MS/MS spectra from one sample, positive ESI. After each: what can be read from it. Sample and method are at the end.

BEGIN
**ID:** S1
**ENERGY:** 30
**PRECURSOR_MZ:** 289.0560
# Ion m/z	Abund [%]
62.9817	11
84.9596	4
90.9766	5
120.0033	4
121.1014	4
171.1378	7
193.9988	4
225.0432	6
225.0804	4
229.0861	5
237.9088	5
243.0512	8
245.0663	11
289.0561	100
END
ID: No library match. No formula scored well. Precursor loses CO2 to 245.0663, CH2O2 to 243.0512.

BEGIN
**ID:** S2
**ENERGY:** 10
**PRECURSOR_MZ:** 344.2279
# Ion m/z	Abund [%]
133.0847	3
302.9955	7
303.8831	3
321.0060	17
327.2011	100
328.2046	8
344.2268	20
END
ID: [M+NH4]+ of C14H30O8; best candidate, uncertain: heptaethylene glycol, OCCOCCOCCOCCOCCOCCOCCO. This scan alone may not settle the call.
Structure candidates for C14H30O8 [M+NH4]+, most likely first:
- heptaethylene glycol, OCCOCCOCCOCCOCCOCCOCCO (0.58)
- 2-(1,2,12-trihydroperoxydodecan-2-yloxy)ethanol, OCCOC(CCCCCCCCCCOO)(COO)OO (0.03)
- not listed (0.39)
Peak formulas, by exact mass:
- 327.2011 C14H31O8+ (loss of NH3)
- 344.2268 precursor

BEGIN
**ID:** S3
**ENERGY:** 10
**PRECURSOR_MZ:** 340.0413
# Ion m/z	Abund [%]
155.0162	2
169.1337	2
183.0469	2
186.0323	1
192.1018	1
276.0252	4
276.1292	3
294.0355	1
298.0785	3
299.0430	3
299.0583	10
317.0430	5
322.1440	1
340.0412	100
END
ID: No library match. No formula scored well. Precursor loses CH2O2 to 294.0355, CH2O2 + H2O to 276.0252.

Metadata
Source given for the study: Homo sapiens
Title: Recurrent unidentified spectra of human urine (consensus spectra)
